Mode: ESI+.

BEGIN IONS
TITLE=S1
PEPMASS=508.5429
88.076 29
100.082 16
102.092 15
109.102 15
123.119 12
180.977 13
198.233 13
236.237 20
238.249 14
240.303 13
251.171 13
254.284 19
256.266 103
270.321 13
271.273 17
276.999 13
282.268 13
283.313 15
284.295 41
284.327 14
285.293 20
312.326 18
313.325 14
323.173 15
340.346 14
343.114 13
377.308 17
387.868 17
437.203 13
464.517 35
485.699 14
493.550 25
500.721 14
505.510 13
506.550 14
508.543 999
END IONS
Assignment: Ion formula probably C34H70NO+. A better scan would help confirm this. It comes off at 12.7 min.

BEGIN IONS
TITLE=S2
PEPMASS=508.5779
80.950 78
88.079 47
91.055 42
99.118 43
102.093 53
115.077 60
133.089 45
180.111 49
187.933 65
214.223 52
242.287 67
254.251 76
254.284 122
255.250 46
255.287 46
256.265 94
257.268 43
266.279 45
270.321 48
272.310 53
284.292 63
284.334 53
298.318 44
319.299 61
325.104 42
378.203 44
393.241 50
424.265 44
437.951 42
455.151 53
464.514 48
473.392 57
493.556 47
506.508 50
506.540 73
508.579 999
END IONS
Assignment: Ion formula probably C35H74N+. A better scan would help confirm this. It comes off at 12.6 min.

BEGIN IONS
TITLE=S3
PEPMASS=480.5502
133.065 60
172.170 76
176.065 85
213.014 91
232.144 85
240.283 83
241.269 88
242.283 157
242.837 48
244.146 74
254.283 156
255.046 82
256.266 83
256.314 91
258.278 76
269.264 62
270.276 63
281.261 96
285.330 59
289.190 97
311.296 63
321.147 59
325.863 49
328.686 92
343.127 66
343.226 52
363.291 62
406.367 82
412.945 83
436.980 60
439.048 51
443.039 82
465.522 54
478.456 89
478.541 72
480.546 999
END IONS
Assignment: Ion formula probably C33H70N+. It comes off at 12.8 min.

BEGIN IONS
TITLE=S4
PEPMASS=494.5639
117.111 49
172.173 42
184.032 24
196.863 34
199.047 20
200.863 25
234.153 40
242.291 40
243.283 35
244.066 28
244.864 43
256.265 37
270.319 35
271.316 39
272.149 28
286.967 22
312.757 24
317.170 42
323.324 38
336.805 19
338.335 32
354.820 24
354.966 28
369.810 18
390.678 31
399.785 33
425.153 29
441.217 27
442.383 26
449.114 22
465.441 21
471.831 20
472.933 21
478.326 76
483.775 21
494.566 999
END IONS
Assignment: Ion formula probably C34H72N+. A better scan would help confirm this. It comes off at 13.2 min.

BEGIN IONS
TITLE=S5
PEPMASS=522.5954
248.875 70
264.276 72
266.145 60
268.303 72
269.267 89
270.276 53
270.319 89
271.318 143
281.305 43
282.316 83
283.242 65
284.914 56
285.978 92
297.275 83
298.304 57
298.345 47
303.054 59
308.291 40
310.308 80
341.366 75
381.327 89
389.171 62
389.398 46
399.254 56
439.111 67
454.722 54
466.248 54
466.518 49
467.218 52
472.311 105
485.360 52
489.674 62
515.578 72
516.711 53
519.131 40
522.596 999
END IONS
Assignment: Ion formula probably C36H76N+. A better scan would help confirm this. It comes off at 13.0 min.

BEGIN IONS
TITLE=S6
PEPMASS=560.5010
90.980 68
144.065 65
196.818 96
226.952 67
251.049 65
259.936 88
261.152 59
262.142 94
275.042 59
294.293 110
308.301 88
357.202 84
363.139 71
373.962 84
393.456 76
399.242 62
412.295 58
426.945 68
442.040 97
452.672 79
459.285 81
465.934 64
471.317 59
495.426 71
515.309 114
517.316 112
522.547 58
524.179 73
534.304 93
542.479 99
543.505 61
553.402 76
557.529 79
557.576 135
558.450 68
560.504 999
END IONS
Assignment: Composition C34H67NNaO3+; not identified further. This ion alone may not settle the call. It comes off at 12.5 min.

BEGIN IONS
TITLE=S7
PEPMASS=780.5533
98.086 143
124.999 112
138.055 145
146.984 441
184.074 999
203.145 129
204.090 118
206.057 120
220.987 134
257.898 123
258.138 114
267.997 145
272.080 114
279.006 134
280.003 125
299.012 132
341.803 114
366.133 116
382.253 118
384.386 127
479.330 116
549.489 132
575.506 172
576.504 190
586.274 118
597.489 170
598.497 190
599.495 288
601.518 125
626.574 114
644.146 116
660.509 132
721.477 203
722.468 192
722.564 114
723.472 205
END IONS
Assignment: Likely the lipid PC 36:5 (C44H78NO8P, [M+H]+). It comes off at 13.3 min.
Annotated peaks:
124.999 C2H6O4P+
138.055 C7H8NO2+
146.984 C4H4O4P+
184.074 C5H15NO4P+
206.057 C7H13NO4P+
280.003 C11H7NO6P+
384.386 C24H50NO2+
479.330 C28H48O4P+
549.489 C35H65O4+
601.518 C39H69O4+
660.509 C40H71NO4P+
721.477 C41H70O8P+ (C3H9N lost)

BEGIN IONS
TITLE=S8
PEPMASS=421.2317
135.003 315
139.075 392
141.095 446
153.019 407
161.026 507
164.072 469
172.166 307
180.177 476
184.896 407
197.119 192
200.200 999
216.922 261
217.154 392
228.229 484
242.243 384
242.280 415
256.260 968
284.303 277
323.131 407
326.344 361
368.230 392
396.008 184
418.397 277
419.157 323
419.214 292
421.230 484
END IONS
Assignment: Ion formula probably C18H39NaO7P+. A better scan would help confirm this. Much of the strong signal is not assigned to this ion. It comes off at 12.5 min.

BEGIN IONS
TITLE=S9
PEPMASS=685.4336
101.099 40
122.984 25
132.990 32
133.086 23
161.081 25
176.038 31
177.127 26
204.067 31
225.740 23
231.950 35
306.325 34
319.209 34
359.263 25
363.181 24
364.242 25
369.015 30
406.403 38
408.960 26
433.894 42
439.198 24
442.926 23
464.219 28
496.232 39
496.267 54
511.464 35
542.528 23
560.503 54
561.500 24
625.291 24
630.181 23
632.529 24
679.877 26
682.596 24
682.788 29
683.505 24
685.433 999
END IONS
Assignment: Composition C42H63NaO4P+; not identified further. This ion alone may not settle the call. It comes off at 12.8 min.

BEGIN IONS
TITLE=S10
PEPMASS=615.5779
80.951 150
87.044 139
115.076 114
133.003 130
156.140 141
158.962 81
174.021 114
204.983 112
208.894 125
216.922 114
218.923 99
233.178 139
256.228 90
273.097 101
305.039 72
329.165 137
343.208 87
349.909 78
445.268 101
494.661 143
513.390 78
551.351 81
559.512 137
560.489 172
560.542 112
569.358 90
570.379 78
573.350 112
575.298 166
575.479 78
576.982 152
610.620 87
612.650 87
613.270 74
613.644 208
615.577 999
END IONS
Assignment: Ion formula probably C38H76N2NaO2+. This ion alone may not settle the call. It comes off at 12.8 min.

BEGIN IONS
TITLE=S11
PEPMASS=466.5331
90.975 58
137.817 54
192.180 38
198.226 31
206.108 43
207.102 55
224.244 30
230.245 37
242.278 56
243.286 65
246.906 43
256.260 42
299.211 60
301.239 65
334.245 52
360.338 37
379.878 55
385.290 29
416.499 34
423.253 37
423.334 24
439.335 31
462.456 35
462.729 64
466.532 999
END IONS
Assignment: Ion formula probably C32H68N+. A better scan would help confirm this. It comes off at 13.0 min.

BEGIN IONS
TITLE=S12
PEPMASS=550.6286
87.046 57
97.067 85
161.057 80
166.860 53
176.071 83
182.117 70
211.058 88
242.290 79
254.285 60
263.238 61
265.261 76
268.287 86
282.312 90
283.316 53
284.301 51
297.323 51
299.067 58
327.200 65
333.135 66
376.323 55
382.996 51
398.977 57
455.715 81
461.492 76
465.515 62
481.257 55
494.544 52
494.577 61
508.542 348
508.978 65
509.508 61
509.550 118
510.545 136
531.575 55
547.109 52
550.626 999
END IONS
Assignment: Ion formula probably C38H80N+. It comes off at 13.1 min.

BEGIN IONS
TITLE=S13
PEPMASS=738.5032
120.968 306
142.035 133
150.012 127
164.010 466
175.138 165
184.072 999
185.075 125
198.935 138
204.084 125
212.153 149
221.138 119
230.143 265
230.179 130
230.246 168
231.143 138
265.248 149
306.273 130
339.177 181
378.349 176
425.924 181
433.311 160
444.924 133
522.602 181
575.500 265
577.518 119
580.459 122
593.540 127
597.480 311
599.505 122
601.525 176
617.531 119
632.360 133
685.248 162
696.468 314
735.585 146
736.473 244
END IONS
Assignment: Ion formula probably C39H74NNaO8P+. It comes off at 13.3 min.
Annotated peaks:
120.968 C2H2O4P+
204.084 C6H15NNaO5+
433.311 C23H46O5P+

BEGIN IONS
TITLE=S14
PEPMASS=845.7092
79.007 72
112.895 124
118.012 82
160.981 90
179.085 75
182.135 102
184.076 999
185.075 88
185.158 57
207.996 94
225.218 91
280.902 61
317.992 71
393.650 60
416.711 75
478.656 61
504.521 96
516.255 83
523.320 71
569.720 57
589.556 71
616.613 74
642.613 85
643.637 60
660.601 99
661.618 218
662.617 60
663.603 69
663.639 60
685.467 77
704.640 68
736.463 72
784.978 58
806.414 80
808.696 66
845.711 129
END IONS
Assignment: Tentatively the lipid PC O-40:2 (C48H94NO7P, [M+NH4]+). It comes off at 13.4 min.
Annotated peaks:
184.076 C12H10NO+
661.618 C43H81O4+
662.617 C39H85NO4P+
845.711 C48H98N2O7P+ precursor

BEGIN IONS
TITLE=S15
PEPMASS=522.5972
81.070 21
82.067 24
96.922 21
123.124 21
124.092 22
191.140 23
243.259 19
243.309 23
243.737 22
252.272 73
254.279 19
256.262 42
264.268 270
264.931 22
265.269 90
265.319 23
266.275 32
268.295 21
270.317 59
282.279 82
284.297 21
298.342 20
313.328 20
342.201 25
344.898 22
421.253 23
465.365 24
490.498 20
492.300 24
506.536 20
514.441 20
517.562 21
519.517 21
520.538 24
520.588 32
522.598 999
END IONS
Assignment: Ion formula probably C36H76N+. It comes off at 12.6 min.

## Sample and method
Species named by the depositors: Homo sapiens
Mass spectrometer: maXis
Preparation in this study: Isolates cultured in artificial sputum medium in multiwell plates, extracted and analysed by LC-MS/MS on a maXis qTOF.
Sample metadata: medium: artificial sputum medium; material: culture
Title: CF Strains ASM Media
Tags: Cystic Fibrosis, isolates, pathogen
